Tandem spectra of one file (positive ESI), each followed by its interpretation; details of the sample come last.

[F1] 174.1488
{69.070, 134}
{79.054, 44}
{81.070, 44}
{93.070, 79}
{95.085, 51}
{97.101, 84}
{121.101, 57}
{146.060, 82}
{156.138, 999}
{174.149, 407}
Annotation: [M+H]+ of C9H19NO2; best candidate, uncertain: 9-aminononanoic acid, NCCCCCCCCC(=O)O. tR 2.0 min.
Assigned peaks: 174.149 = C9H20NO2+ (precursor) | 156.138 = C9H18NO+ | 97.101 = C7H13+ | 95.085 = C7H11+ | 93.070 = C7H9+ | 81.070 = C6H9+ | 79.054 = C6H7+ | 69.070 = C5H9+
Ranked candidates for C9H19NO2 [M+H]+: 9-aminononanoic acid, NCCCCCCCCC(=O)O, p=67% | something else, p=33%

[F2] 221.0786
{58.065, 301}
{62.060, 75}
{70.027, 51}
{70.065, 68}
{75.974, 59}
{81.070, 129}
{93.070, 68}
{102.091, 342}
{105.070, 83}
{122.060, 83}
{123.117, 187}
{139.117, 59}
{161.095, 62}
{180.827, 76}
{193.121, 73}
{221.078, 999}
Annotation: Low-mass fragments fit 105.070 C8H9+, 102.091 C5H12NO+, 93.070 C7H9+, 81.070 C6H9+, 70.065 C4H8N+, 62.060 C2H8NO+, 58.065 C3H8N+. Possible markers: 70.065 (proline immonium). tR 2.0 min.

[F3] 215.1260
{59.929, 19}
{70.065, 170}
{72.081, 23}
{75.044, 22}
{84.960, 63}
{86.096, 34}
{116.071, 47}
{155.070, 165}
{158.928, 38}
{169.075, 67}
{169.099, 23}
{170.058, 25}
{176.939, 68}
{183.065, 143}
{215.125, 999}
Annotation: Likely inorganic or metal-containing ion. This scan alone may not settle the call. tR 2.0 min.

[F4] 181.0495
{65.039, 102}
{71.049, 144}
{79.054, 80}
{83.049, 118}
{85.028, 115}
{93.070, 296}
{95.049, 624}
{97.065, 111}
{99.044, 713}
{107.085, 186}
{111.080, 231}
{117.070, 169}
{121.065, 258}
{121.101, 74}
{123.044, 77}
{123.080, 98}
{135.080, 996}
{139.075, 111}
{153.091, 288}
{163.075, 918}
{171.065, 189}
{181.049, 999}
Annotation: The ion is C9H9O4+. tR 2.0 min.

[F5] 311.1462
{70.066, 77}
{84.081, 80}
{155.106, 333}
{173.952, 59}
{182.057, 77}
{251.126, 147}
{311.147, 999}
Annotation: Precursor loses C2H4O2 to 251.126. Low-mass fragments fit 155.106 C9H15O2+, 84.081 C5H10N+, 70.066 C4H8N+. Possible markers: 84.081 (lysine or pipecolate immonium), 70.066 (proline immonium). tR 2.0 min.

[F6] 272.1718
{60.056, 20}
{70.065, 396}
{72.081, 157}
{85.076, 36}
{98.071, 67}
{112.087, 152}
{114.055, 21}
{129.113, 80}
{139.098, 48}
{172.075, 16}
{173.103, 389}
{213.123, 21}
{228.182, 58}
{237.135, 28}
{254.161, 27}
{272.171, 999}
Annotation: Likely formula C11H21N5O3 ([M+H]+, ion C11H22N5O3+). Class: Carboxylic acids and derivatives. tR 2.1 min.
Assigned peaks: 272.171 = C11H22N5O3+ (precursor) | 254.161 = C11H20N5O2+ | 237.135 = C11H17N4O2+ | 228.182 = C10H22N5O+ | 213.123 = C10H17N2O3+ | 173.103 = C6H13N4O2+ | 139.098 = C6H11N4+ | 129.113 = C5H13N4+ | 114.055 = C5H8NO2+ | 112.087 = C5H10N3+ | 98.071 = C4H8N3+ | 85.076 = C4H9N2+ | 72.081 = C4H10N+ | 70.065 = C4H8N+
Ranked candidates for C11H21N5O3 [M+H]+: NC(N)=NCCCC(N)C(=O)N1CCCC1C(=O)O, p=41% | something else, p=59%

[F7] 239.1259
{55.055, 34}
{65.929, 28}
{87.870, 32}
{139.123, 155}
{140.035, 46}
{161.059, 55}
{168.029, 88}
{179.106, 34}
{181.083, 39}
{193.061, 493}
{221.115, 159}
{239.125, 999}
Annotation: The ion is C11H20NaO4+. This scan alone may not settle the call. tR 2.1 min.

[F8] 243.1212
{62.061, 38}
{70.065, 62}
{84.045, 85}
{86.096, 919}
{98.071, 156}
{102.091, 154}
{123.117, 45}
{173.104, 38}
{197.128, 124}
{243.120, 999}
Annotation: Low-mass fragments fit 102.091 C5H12NO+, 98.071 C4H8N3+, 86.096 C5H12N+, 84.045 C4H6NO+, 70.065 C4H8N+. Possible markers: 86.096 (leucine or isoleucine immonium). tR 2.1 min.

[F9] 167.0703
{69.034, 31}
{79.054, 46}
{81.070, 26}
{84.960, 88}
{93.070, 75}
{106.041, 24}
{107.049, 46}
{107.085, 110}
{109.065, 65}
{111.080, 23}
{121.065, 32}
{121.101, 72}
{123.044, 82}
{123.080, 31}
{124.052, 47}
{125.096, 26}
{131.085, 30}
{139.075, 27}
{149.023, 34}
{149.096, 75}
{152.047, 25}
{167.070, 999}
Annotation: Likely formula C9H10O3 ([M+H]+, ion C9H11O3+). tR 2.2 min.
Assigned peaks: 167.070 = C9H11O3+ (precursor) | 152.047 = C8H8O3+• | 139.075 = C8H11O2+ | 124.052 = C7H8O2+• | 123.080 = C8H11O+ | 123.044 = C7H7O2+ | 121.065 = C8H9O+ | 111.080 = C7H11O+ | 109.065 = C7H9O+ | 107.049 = C7H7O+ | 106.041 = C7H6O+• | 93.070 = C7H9+ | 81.070 = C6H9+ | 79.054 = C6H7+ | 69.034 = C4H5O+

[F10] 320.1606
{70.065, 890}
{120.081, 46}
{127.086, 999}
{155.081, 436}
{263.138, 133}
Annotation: Tentatively Gly-Phe-Pro, NCC(=O)NC(Cc1ccccc1)C(=O)N1CCCC1C(=O)O or a related isomer (C16H21N3O4, [M+H]+). tR 2.2 min.
Assigned peaks: 263.138 = C14H19N2O3+ | 155.081 = C7H11N2O2+ | 127.086 = C6H11N2O+ | 120.081 = C8H10N+ | 70.065 = C4H8N+
Ranked candidates for C16H21N3O4 [M+H]+: Gly-Phe-Pro, NCC(=O)NC(Cc1ccccc1)C(=O)N1CCCC1C(=O)O, p=34% | Gly-Pro-Phe, NCC(=O)N1CCCC1C(=O)NC(Cc1ccccc1)C(=O)O, p=15% | something else, p=51%

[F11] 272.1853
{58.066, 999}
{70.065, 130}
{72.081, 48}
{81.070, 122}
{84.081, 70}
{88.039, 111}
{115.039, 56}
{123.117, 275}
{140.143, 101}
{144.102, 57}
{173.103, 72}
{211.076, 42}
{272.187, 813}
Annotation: Precursor loses C5H8O4 to 140.143. Ranked ion formulas (unconfirmed): C14H26NO4+ (score 0.82, explains 77%). The first would be C14H25NO4 as [M+H]+. If C14H26NO4+: peaks explained: 144.102 C7H14NO2+, 140.143 C9H18N+, 123.117 C9H15+, 115.039 C5H7O3+, 88.039 C3H6NO2+, 84.081 C5H10N+, 81.070 C6H9+, 72.081 C4H10N+, 70.065 C4H8N+, 58.066 C3H8N+. tR 2.2 min.

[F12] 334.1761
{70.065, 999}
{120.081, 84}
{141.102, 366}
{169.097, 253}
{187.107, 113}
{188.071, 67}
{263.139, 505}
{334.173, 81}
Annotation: [M+H]+ of C17H23N3O4; probably Ala-Pro-Phe, CC(N)C(=O)N1CCCC1C(=O)NC(Cc1ccccc1)C(=O)O or a near isomer. tR 2.3 min.
Assigned peaks: 334.173 = C17H24N3O4+ (precursor) | 263.139 = C14H19N2O3+ | 188.071 = C11H10NO2+ | 187.107 = C8H15N2O3+ | 169.097 = C8H13N2O2+ | 141.102 = C7H13N2O+ | 120.081 = C8H10N+ | 70.065 = C4H8N+
Ranked candidates for C17H23N3O4 [M+H]+: Ala-Pro-Phe, CC(N)C(=O)N1CCCC1C(=O)NC(Cc1ccccc1)C(=O)O, p=75% | something else, p=25%

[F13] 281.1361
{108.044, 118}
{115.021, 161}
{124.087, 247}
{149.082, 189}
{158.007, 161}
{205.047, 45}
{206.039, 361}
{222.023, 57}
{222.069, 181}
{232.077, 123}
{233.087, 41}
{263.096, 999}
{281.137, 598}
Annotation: Low-mass fragments fit 149.082 C7H9N4+, 124.087 C6H10N3+, 108.044 C6H6NO+. tR 2.3 min.

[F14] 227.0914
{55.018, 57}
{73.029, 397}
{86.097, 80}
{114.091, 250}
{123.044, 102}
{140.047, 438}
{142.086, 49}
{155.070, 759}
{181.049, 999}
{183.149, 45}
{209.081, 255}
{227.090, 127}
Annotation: [M+H]+ of C11H14O5; best candidate, uncertain: COc1cc(C(=O)CCO)cc(OC)c1O. Class: Organooxygen compounds. tR 2.4 min.
Assigned peaks: 227.090 = C11H15O5+ (precursor) | 209.081 = C11H13O4+ | 181.049 = C9H9O4+ | 155.070 = C8H11O3+ | 140.047 = C7H8O3+• | 123.044 = C7H7O2+ | 73.029 = C3H5O2+ | 55.018 = C3H3O+
Ranked candidates for C11H14O5 [M+H]+: COc1cc(C(=O)CCO)cc(OC)c1O, p=55% | something else, p=45%

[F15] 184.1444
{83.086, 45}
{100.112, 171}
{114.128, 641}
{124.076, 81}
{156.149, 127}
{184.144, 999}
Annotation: Likely formula C9H17N3O ([M+H]+, ion C9H18N3O+). Class: Carboxylic acids and derivatives. tR 2.4 min.
Assigned peaks: 184.144 = C9H18N3O+ (precursor) | 156.149 = C8H18N3+ | 124.076 = C7H10NO+ | 114.128 = C7H16N+ | 100.112 = C6H14N+ | 83.086 = C6H11+
Ranked candidates for C9H17N3O [M+H]+: CCCCCC1C(=O)N=C(N)N1C (in silico), p=16% | something else, p=84%

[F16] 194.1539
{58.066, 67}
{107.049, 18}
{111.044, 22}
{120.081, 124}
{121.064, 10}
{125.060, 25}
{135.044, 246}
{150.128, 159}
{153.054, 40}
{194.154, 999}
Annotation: Best ion formula, uncertain: C12H20NO+. tR 2.4 min.
Assigned peaks: 194.154 = C12H20NO+ (precursor) | 150.128 = C10H16N+ | 121.064 = C8H9O+ | 120.081 = C8H10N+ | 107.049 = C7H7O+ | 58.066 = C3H8N+

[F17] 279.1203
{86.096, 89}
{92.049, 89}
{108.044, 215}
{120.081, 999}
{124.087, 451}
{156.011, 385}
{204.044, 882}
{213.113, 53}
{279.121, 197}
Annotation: Low-mass fragments fit 124.087 C6H10N3+, 120.081 C8H10N+, 108.044 C6H6NO+, 92.049 C6H6N+, 86.096 C5H12N+. Possible markers: 120.081 (phenylalanine immonium). tR 2.5 min.

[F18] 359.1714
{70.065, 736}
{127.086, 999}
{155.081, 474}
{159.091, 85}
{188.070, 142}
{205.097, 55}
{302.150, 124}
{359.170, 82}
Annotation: [M+H]+ of C18H22N4O4; probably NCC(=O)N1CCCC1C(=O)NC(Cc1c[nH]c2ccccc12)C(=O)O or a near isomer. Class: Carboxylic acids and derivatives. tR 2.5 min.
Assigned peaks: 359.170 = C18H23N4O4+ (precursor) | 302.150 = C16H20N3O3+ | 205.097 = C11H13N2O2+ | 188.070 = C11H10NO2+ | 159.091 = C10H11N2+ | 155.081 = C7H11N2O2+ | 127.086 = C6H11N2O+ | 70.065 = C4H8N+
Ranked candidates for C18H22N4O4 [M+H]+: NCC(=O)N1CCCC1C(=O)NC(Cc1c[nH]c2ccccc12)C(=O)O, p=74% | something else, p=26%

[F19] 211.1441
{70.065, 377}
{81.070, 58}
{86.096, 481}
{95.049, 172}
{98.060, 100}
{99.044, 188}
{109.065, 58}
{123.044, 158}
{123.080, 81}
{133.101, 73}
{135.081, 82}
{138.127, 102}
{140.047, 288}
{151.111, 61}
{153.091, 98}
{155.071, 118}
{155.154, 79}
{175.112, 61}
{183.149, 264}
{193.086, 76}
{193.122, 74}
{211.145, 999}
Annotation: [M+H]+ of C11H18N2O2; probably Cyclo(proline-leucine), CC(C)CC1NC(=O)C2CCCN2C1=O or a near isomer. Class: Carboxylic acids and derivatives. tR 2.5 min.
Assigned peaks: 211.145 = C11H19N2O2+ (precursor) | 183.149 = C10H19N2O+ | 155.154 = C9H19N2+ | 153.091 = C9H13O2+ | 151.111 = C10H15O+ | 138.127 = C9H16N+ | 135.081 = C9H11O+ | 133.101 = C10H13+ | 123.080 = C8H11O+ | 123.044 = C7H7O2+ | 109.065 = C7H9O+ | 99.044 = C5H7O2+ | 98.060 = C5H8NO+ | 95.049 = C6H7O+ | 86.096 = C5H12N+ | 81.070 = C6H9+ | 70.065 = C4H8N+
Ranked candidates for C11H18N2O2 [M+H]+: Cyclo(proline-leucine), CC(C)CC1NC(=O)C2CCCN2C1=O, p=80% | something else, p=20%

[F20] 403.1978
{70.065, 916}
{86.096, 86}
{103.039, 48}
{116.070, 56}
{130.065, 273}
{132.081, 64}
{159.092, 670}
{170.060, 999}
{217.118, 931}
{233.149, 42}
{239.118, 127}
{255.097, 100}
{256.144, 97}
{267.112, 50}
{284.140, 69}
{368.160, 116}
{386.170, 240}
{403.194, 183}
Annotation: Tentatively CC(O)C(NC(=O)C1CCCN1C(=O)C(N)Cc1c[nH]c2ccccc12)C(=O)O or a related isomer (C20H26N4O5, [M+H]+). tR 2.5 min.
Assigned peaks: 403.194 = C20H27N4O5+ (precursor) | 386.170 = C20H24N3O5+ | 368.160 = C20H22N3O4+ | 284.140 = C16H18N3O2+ | 267.112 = C16H15N2O2+ | 256.144 = C15H18N3O+ | 255.097 = C11H15N2O5+ | 239.118 = C15H15N2O+ | 233.149 = C10H21N2O4+ | 217.118 = C9H17N2O4+ | 170.060 = C11H8NO+ | 159.092 = C10H11N2+ | 132.081 = C9H10N+ | 130.065 = C9H8N+ | 116.070 = C5H10NO2+ | 103.039 = C4H7O3+ | 86.096 = C5H12N+ | 70.065 = C4H8N+
Ranked candidates for C20H26N4O5 [M+H]+: CC(O)C(NC(=O)C1CCCN1C(=O)C(N)Cc1c[nH]c2ccccc12)C(=O)O, p=65% | something else, p=35%

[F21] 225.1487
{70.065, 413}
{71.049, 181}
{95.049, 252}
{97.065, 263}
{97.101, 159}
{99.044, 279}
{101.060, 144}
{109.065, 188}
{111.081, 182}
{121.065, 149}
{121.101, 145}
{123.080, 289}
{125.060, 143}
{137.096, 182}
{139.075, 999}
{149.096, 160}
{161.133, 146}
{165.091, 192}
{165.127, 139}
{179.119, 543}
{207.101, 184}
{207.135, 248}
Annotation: Precursor loses C2H4O2 to 165.127, CH2O2 + H2O to 161.133. Low-mass fragments fit 165.127 C11H17O+, 161.133 C12H17+, 149.096 C10H13O+, 139.075 C8H11O2+, 137.096 C9H13O+, 125.060 C7H9O2+, 123.080 C8H11O+, 121.065 C8H9O+, 111.081 C7H11O+, 109.065 C7H9O+, 101.060 C5H9O2+, 99.044 C5H7O2+, 97.101 C7H13+, 97.065 C6H9O+, 95.049 C6H7O+, 71.049 C4H7O+. tR 2.6 min.

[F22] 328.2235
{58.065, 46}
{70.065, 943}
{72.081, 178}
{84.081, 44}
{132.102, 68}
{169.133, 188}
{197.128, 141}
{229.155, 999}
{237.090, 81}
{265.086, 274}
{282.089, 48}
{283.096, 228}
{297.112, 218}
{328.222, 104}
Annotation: Tentatively Diprotin B, CC(C)CC(NC(=O)C1CCCN1C(=O)C(N)C(C)C)C(=O)O or a related isomer (C16H29N3O4, [M+H]+). Class: Carboxylic acids and derivatives. tR 2.6 min.
Assigned peaks: 328.222 = C16H30N3O4+ (precursor) | 229.155 = C11H21N2O3+ | 197.128 = C10H17N2O2+ | 169.133 = C9H17N2O+ | 132.102 = C6H14NO2+ | 84.081 = C5H10N+ | 72.081 = C4H10N+ | 70.065 = C4H8N+ | 58.065 = C3H8N+
Ranked candidates for C16H29N3O4 [M+H]+: Diprotin B, CC(C)CC(NC(=O)C1CCCN1C(=O)C(N)C(C)C)C(=O)O, p=30% | CCC(C)C(NC(=O)C1CCCN1C(=O)C(N)C(C)C)C(=O)O, p=11% | something else, p=59%

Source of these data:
Source given for the study: environmental samples
MS platform: Q Exactive
Study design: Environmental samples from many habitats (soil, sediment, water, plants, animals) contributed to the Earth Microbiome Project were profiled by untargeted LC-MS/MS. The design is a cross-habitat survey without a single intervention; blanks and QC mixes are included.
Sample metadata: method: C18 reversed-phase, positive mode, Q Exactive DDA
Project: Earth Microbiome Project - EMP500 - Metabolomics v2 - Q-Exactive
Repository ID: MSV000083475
